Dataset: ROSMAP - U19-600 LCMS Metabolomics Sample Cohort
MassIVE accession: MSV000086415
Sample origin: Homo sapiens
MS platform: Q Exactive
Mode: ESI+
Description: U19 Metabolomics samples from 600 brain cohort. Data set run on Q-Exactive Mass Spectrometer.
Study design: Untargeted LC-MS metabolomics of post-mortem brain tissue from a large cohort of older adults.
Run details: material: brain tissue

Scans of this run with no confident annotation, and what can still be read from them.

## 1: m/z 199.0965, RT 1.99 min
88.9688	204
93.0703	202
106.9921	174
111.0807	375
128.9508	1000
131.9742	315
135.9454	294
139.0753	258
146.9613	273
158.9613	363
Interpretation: Ion formula C10H15O4+; adduct and structure open. A better scan would help confirm this. Much of the strong signal is not assigned to this ion.

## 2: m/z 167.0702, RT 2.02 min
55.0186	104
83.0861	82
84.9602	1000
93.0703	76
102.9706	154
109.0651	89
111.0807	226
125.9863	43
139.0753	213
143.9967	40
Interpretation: Ion formula C9H11O3+; adduct and structure open. Much of the strong signal is not assigned to this ion.

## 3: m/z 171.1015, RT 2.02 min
67.0549	478 C5H7+
93.0703	790 C7H9+
100.1124	765
107.0858	600 C8H11+
107.9507	314
109.1014	819 C8H13+
111.0807	373 C7H11O+
125.0963	440 C8H13O+
130.9665	1000
148.9769	957
Interpretation: C9H15O3+; most likely C9H14O3 as [M+H]+. No structure assigned.

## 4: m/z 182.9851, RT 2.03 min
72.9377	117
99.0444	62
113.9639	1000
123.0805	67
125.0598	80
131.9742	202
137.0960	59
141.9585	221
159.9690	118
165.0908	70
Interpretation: Reads as inorganic or metal-containing ion.

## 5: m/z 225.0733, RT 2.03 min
85.0653	603 C5H9O+
90.9772	211
93.0703	203 C7H9+
95.0495	263 C6H7O+
99.0445	334 C5H7O2+
109.1014	701
123.0805	313 C8H11O+
149.0960	325
207.1377	442
225.0730	1000 precursor
Interpretation: C9H14NaO5+; most likely C9H14O5 as [M+Na]+. No structure assigned.

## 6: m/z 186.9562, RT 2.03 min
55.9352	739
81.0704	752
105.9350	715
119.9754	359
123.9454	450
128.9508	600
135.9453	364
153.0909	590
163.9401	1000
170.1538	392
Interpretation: Reads as inorganic or metal-containing ion.

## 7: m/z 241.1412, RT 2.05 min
95.0495	17 C6H7O+
99.0445	42 C5H7O2+
107.0857	17 C8H11+
109.0650	25 C7H9O+
137.0959	17 C9H13O+
149.0961	20 C10H13O+
181.0835	109 C8H14NaO3+
183.1014	19
207.1380	25
241.1408	1000 precursor
Interpretation: Tentative composition C11H22NaO4+.

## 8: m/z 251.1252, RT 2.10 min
107.0859	57 C8H11+
125.0962	58 C8H13O+
135.0806	110 C9H11O+
153.0909	222 C9H13O2+
171.1014	86 C9H15O3+
181.0859	72 C10H13O3+
199.0965	72 C10H15O4+
209.1045	28
217.1070	55
251.1252	1000 precursor
Interpretation: Tentative composition C12H20NaO4+. A better scan would help confirm this.

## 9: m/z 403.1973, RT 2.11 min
70.0658	1000 C4H8N+
125.0710	534 C6H9N2O+
130.0652	76 C9H8N+
159.0916	369 C10H11N2+
256.1441	384 C15H18N3O+
257.1483	67
284.1390	351 C16H18N3O2+
289.1178	136 C15H17N2O4+
306.1451	79 C15H20N3O4+
403.1968	69 precursor
Interpretation: [M+H]+ of C20H26N4O5; probably CC(O)C(NC(=O)C(Cc1c[nH]c2ccccc12)NC(=O)C1CCCN1)C(=O)O or a near isomer. Likely class: Carboxylic acids and derivatives.
Chance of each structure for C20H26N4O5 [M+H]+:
  75% CC(O)C(NC(=O)C(Cc1c[nH]c2ccccc12)NC(=O)C1CCCN1)C(=O)O
  25% none of these

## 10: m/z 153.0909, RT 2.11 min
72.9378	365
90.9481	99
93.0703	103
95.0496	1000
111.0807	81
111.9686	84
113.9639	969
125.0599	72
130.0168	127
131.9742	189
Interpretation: C9H13O2+; most likely C9H12O2 as [M+H]+. No structure assigned. Much of the strong signal is not assigned to this ion.

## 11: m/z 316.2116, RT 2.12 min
62.0607	48 C2H8NO+
81.0704	61 C6H9+
102.0917	1000 C5H12NO+
103.0950	65
123.1170	176 C9H15+
159.1127	211
187.1076	48
197.0807	50
263.0911	67
316.2114	419 precursor
Interpretation: Tentative composition C16H30NO5+. A better scan would help confirm this.

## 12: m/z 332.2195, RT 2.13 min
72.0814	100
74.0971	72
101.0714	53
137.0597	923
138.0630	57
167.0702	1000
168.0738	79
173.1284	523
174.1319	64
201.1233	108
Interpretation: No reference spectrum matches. No confident formula. Low-mass fragments fit 173.1284 C8H17N2O2+, 101.0714 C4H9N2O+.

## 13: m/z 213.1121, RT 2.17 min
81.0704	109 C6H9+
107.0494	402 C7H7O+
109.0650	85 C7H9O+
127.1119	103 C8H15O+
135.0804	177 C9H11O+
137.0960	79 C9H13O+
163.0753	279 C10H11O2+
167.0702	1000 C9H11O3+
168.0736	120
195.1014	207 C11H15O3+
Interpretation: Tentatively 4-(3-hydroxypropyl)-2,6-dimethoxyphenol, COc1cc(CCCO)cc(OC)c1O or a related isomer (C11H16O4, [M+H]+). Likely class: Phenols.
Chance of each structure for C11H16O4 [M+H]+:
  38% 4-(3-hydroxypropyl)-2,6-dimethoxyphenol, COc1cc(CCCO)cc(OC)c1O
  62% none of these

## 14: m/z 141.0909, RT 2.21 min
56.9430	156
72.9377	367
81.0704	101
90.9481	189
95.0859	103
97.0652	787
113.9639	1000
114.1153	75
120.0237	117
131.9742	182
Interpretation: Ion formula C8H13O2+; adduct and structure open. Much of the strong signal is not assigned to this ion.

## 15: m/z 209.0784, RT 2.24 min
71.0498	47 C4H7O+
95.0496	55 C6H7O+
99.0444	171 C5H7O2+
109.0649	55 C7H9O+
123.0805	99 C8H11O+
133.1013	45
135.0803	64 C9H11O+
149.0598	47 C9H9O2+
151.1115	48
209.0783	1000 precursor
Interpretation: C9H14NaO4+; most likely C9H14O4 as [M+Na]+. No structure assigned. A better scan would help confirm this.

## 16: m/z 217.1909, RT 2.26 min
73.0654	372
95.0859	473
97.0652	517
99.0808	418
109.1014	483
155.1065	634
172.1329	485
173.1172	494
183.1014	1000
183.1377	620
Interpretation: Tentative composition C11H25N2O2+. This ion alone may not settle the call. Much of the strong signal is not assigned to this ion.

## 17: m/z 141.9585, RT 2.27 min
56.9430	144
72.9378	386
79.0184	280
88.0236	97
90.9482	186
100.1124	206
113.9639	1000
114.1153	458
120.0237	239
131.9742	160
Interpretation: Reads as iron adduct ion (FeC3H4NO2+).

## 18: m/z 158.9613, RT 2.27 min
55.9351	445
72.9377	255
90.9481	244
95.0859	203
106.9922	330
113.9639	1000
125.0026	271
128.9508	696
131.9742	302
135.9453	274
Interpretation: Reads as inorganic or metal-containing ion.

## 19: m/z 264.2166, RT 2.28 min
71.0498	148 C4H7O+
73.0655	257 C4H9O+
93.0703	121 C7H9+
95.0860	95 C7H11+
97.0651	99 C6H9O+
99.0808	106 C6H11O+
165.1274	103 C11H17O+
183.1379	1000 C11H19O2+
184.1413	100
201.1484	695 C11H21O3+
Interpretation: C13H30NO4+; most likely C13H26O4 as [M+NH4]+. No structure assigned.

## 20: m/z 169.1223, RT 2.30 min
79.0548	409 C6H7+
83.0861	379 C6H11+
97.1016	417 C7H13+
99.0444	1000 C5H7O2+
100.1125	475
107.0858	768 C8H11+
109.0651	525 C7H9O+
111.0807	369 C7H11O+
125.0962	667 C8H13O+
135.0804	364 C9H11O+
Interpretation: C10H17O2+; most likely C10H16O2 as [M+H]+. No structure assigned.

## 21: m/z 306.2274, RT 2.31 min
101.0602	378 C5H9O2+
107.0861	142 C8H11+
123.0807	179 C8H11O+
143.1069	170 C8H15O2+
149.0961	474 C10H13O+
167.1071	152 C10H15O2+
207.1378	1000 C13H19O2+
208.1417	165
225.1485	318 C13H21O3+
243.1589	447 C13H23O4+
Interpretation: C15H32NO5+; most likely C15H28O5 as [M+NH4]+. No structure assigned.

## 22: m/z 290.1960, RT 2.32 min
74.0970	370
107.0858	289 C8H11+
125.0962	312 C8H13O+
127.0754	202 C7H11O2+
143.1066	1000 C8H15O2+
169.0858	521
209.1167	365 C12H17O3+
209.1539	223 C13H21O2+
227.1276	237 C12H19O4+
290.1957	692 precursor
Interpretation: Tentative composition C14H28NO5+.

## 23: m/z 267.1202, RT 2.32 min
95.0496	22 C6H7O+
99.0444	35 C5H7O2+
101.0601	21 C5H9O2+
109.0650	23 C7H9O+
123.0804	29 C8H11O+
167.1065	30 C10H15O2+
191.1065	25 C12H15O2+
209.1171	62 C12H17O3+
249.1481	33
267.1200	1000 precursor
Interpretation: C12H20NaO5+; most likely C12H20O5 as [M+Na]+. No structure assigned.

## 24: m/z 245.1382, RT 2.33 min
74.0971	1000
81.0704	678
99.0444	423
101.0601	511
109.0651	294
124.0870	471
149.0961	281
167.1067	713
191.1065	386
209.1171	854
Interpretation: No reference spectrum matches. No confident formula. Precursor loses 2 H2O to 209.1171, 3 H2O to 191.1065. Low-mass fragments fit 124.0870 C6H10N3+, 109.0651 C7H9O+, 101.0601 C5H9O2+, 99.0444 C5H7O2+, 81.0704 C6H9+.

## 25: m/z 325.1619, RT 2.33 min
109.0650	16 C7H9O+
140.0683	19
142.9299	14
149.0962	16 C10H13O+
151.0753	14 C9H11O2+
167.0691	14 C7H12NaO3+
307.1514	148 C15H24NaO5+
308.1544	19
308.1845	14
325.1617	1000 precursor
Interpretation: Tentative composition C15H26NaO6+.

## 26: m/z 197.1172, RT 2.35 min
93.0703	450 C7H9+
97.0288	445 C5H5O2+
106.9923	638
109.1015	524 C8H13+
119.0857	360 C9H11+
125.0026	640
133.1012	1000 C10H13+
135.0803	457 C9H11O+
137.0959	486 C9H13O+
158.0027	599
Interpretation: C11H17O3+; most likely C11H16O3 as [M+H]+. No structure assigned. A better scan would help confirm this.
Chance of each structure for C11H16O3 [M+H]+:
  15% Loliolide, CC1(C)CC(O)CC2(C)OC(=O)C=C12
  85% none of these

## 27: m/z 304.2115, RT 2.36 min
99.0445	135 C5H7O2+
101.0601	481 C5H9O2+
125.0963	116 C8H13O+
143.1068	164 C8H15O2+
149.0960	452 C10H13O+
207.1378	1000 C13H19O2+
223.1330	116 C13H19O3+
225.1484	238 C13H21O3+
241.1434	113 C13H21O4+
243.1588	168 C13H23O4+
Interpretation: C15H30NO5+; most likely C15H26O5 as [M+NH4]+. No structure assigned. A better scan would help confirm this.

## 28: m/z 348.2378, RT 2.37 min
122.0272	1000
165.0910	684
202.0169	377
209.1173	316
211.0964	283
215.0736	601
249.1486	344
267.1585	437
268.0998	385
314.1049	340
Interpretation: C17H34NO6+; most likely C17H30O6 as [M+NH4]+. No structure assigned. Much of the strong signal is not assigned to this ion.

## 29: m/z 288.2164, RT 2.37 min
98.0605	181
99.0444	150 C5H7O2+
101.0600	153 C5H9O2+
125.0962	377 C8H13O+
143.1066	1000 C8H15O2+
149.0960	302 C10H13O+
169.0858	163
207.1379	432 C13H19O2+
237.1119	159
252.1593	207
Interpretation: Tentative composition C15H30NO4+.

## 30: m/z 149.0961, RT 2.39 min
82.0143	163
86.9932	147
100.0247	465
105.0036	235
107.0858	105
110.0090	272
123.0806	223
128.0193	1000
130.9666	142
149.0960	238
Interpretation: Tentative composition C10H13O+. Much of the strong signal is not assigned to this ion.

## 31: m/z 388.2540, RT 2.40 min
70.0658	58
87.0445	43 C4H7O2+
89.0602	1000 C4H9O2+ from *CCOCCO
90.0635	46
133.0859	663 C6H13O3+ from *CCOCCOCCO
146.0270	87
177.1121	136 C8H17O4+ from *CCOCCOCCOCCO
371.2271	165 C16H35O9+
Interpretation: [M+NH4]+ of C16H34O9, probably Octaethylene glycol, OCCOCCOCCOCCOCCOCCOCCOCCO. Likely class: Organooxygen compounds.
Chance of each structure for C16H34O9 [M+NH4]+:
  88% Octaethylene glycol, OCCOCCOCCOCCOCCOCCOCCOCCO
  12% none of these

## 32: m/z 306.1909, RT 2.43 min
99.0444	152 C5H7O2+
101.0601	352 C5H9O2+
125.0961	143 C8H13O+
143.1067	220 C8H15O2+
149.0960	438 C10H13O+
153.0909	155 C9H13O2+
207.1378	1000 C13H19O2+
208.1412	157
225.1483	426 C13H21O3+
243.1589	258 C13H23O4+
Interpretation: C14H28NO6+; most likely C14H24O6 as [M+NH4]+. No structure assigned.

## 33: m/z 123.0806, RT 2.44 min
56.9655	229
67.0549	423 C5H7+
70.0132	280
79.0184	830 C5H3O+
79.0548	977 C6H7+
81.0704	310 C6H9+
88.0237	272
95.0859	773 C7H11+
100.0247	223
123.0806	1000 precursor
Interpretation: C8H11O+; most likely C8H10O as [M+H]+. No structure assigned.

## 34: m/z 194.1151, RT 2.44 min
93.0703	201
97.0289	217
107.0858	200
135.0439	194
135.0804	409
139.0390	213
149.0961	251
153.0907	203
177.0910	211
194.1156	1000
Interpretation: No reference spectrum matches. No confident formula.
